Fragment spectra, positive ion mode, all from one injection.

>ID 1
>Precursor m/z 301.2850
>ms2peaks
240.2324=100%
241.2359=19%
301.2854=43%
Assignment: Best ion formula, uncertain: C17H37N2O2+. This scan alone may not settle the call. Estimated probability 0.71. tR 5.1 min.
Structure candidates for C17H36N2O2 [M+H]+, most likely first: lauramidopropyl dimethylamine oxide, CCCCCCCCCCCC(=O)NCCC[N+](C)(C)[O-]: 22%; something else: 78%
Peak formulas, by exact mass: m/z 240.2324 C15H30NO+ loss of C2H7NO; m/z 301.2854 C17H37N2O2+ (precursor)

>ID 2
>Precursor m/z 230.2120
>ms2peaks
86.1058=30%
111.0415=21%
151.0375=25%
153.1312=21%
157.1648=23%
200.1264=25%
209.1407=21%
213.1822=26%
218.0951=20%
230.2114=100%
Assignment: Ion formula C13H28NO2+; adduct and structure open. This scan alone may not settle the call. Much of the strong signal is not assigned to this ion. tR 5.1 min.

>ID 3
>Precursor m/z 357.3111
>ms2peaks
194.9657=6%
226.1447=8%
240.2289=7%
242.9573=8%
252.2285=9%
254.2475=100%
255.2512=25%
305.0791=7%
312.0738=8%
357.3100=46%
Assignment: Best ion formula, uncertain: C20H41N2O3+. This scan alone may not settle the call. Estimated probability 0.79. tR 5.2 min.
Structure candidates for C20H40N2O3 [M+H]+, most likely first: carboxymethyl-dimethyl-[3-(tridecanoylamino)propyl]azanium, CCCCCCCCCCCCC(=O)NCCC[N+](C)(C)CC(=O)[O-]: 36%; something else: 64%
Peak formulas, by exact mass: m/z 254.2475 C16H32NO+; m/z 357.3100 C20H41N2O3+ (precursor)

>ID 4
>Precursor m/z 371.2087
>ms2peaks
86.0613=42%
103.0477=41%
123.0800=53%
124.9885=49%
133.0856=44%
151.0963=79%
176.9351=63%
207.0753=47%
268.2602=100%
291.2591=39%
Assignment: Ion formula C16H35O7S+; adduct and structure open. This scan alone may not settle the call. Much of the strong signal is not assigned to this ion. tR 5.2 min.

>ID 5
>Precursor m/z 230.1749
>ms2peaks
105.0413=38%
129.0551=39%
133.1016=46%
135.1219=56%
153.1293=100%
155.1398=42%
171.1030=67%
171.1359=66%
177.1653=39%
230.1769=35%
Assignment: Best ion formula, uncertain: C12H24NO3+. Much of the strong signal is not assigned to this ion. tR 5.2 min.

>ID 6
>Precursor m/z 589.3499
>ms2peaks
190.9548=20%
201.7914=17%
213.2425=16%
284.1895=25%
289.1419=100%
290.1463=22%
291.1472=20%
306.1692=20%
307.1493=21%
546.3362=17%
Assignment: No formula scored well. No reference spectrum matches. tR 5.3 min.

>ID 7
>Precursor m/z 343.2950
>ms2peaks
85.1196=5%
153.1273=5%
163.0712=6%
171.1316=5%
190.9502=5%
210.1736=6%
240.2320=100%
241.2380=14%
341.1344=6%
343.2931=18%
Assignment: Best ion formula, uncertain: C19H39N2O3+. Estimated probability 0.90. tR 5.3 min.
Peak formulas, by exact mass: m/z 153.1273 C10H17O+; m/z 240.2320 C15H30NO+; m/z 343.2931 C19H39N2O3+ (precursor)

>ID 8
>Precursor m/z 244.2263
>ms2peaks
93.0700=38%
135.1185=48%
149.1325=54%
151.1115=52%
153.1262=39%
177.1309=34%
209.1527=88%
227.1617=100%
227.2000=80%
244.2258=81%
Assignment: Best ion formula, uncertain: C14H30NO2+. Much of the strong signal is not assigned to this ion. tR 5.4 min.

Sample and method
Species named by the depositors: Homo sapiens
Mass spectrometer: maXis
Method: UPLC-Q-TOF maXis positive mode
Material: personal beauty product
Title: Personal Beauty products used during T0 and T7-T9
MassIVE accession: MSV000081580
